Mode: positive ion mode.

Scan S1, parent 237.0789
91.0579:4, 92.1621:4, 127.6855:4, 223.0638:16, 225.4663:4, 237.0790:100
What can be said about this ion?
Reads as siloxane background ion. It comes off at 2.1 min.

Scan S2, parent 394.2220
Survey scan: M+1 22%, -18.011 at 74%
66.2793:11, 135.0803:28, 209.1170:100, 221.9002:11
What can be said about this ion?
[M+NH4]+ of C21H28O6, probably Bisphenol A bis(2,3-dihydroxypropyl) ether, CC(C)(c1ccc(OCC(O)CO)cc1)c1ccc(OCC(O)CO)cc1. Class: Benzene and substituted derivatives. It comes off at 2.1 min.
Peaks:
- 209.1170: C12H17O3+ (piece *C(C)(C)c1ccc(OCC(O)CO)cc1)
- 135.0803: C9H11O+
Ranked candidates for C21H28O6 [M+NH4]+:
- 81% Bisphenol A bis(2,3-dihydroxypropyl) ether, CC(C)(c1ccc(OCC(O)CO)cc1)c1ccc(OCC(O)CO)cc1
- 19% something else

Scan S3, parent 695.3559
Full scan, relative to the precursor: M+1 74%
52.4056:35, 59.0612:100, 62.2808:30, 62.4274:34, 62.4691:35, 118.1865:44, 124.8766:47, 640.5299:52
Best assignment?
Best ion formula, uncertain: C35H57N2O8P2+. Another ion of the same compound would help confirm this. Some main peaks are unassigned, so the spectrum may be mixed. It comes off at 2.1 min.

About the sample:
Organism or sample type: Homo sapiens
Mass spectrometer: Thermo Scientific Q Exactive Orbitrap
Time: run-in end (before transplantation)
Method: lipidomics positive mode
Material: cerebrospinal fluid
Clinical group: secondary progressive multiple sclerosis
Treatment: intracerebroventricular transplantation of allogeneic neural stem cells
This injection: time group: REND
Dataset: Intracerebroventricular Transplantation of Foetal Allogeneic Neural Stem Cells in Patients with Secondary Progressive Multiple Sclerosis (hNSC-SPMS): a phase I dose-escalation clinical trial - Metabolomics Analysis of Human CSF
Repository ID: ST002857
